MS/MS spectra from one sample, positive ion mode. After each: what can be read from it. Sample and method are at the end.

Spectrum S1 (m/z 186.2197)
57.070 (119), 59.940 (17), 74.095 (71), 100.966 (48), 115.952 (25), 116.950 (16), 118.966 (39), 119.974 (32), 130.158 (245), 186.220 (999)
Neutral losses: C4H8 to 130.158. Fragments with one fitting formula: 57.070 C4H9+. Formula: undetermined. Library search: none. Elutes at 369 s.

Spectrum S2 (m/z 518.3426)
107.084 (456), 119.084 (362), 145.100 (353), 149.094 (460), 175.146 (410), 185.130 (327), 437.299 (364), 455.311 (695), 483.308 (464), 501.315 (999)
Neutral losses: NH3 to 501.315. Formula candidates: C25H48N3O8+ (41% of fragment height). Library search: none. Elutes at 368 s.

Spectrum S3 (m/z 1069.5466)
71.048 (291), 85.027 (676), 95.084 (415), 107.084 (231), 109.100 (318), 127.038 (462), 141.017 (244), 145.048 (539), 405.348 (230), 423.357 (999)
Formula: undetermined. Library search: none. Elutes at 374 s.

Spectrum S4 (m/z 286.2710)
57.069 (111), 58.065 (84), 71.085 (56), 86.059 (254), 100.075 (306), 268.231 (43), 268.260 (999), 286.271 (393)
Neutral losses: H2O to 268.260. Fragments with one fitting formula: 71.085 C5H11+, 58.065 C3H8N+, 57.069 C4H9+. Formula: undetermined. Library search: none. Elutes at 370 s.

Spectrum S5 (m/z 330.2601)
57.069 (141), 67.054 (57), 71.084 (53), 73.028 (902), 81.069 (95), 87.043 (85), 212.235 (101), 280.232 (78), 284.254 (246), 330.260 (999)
Neutral losses: CH2O2 to 284.254. Fragments with one fitting formula: 87.043 C4H7O2+, 67.054 C5H7+, 57.069 C4H9+. Formula: undetermined. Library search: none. Elutes at 372 s.

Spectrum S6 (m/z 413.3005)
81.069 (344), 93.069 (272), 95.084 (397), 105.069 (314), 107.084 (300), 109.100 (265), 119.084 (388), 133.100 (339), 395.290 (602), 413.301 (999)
Neutral losses: H2O to 395.290. Formula: undetermined. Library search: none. Elutes at 372 s.

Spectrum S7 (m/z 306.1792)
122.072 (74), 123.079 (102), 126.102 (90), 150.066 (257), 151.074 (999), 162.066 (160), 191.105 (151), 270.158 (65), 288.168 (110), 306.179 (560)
Neutral losses: H2O to 288.168. Fragments with one fitting formula: 126.102 C6H12N3+. Formula candidates: C14H25N3NaO3+ (92% of fragment height). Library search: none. Elutes at 372 s.

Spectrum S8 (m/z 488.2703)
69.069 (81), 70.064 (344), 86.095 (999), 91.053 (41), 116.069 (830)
Fragments with one fitting formula: 70.064 C4H8N+, 69.069 C5H9+. Often a marker: 70.064 (proline immonium); isomers are possible. Formula: undetermined. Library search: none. Elutes at 373 s.

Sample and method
Source: Mus musculus
Acquired on: Q Exactive
Strain: C57BL/6J
Material: feces
Method: Q Exactive
Title: Hyperglycemic Gut Antibiotic Resilience
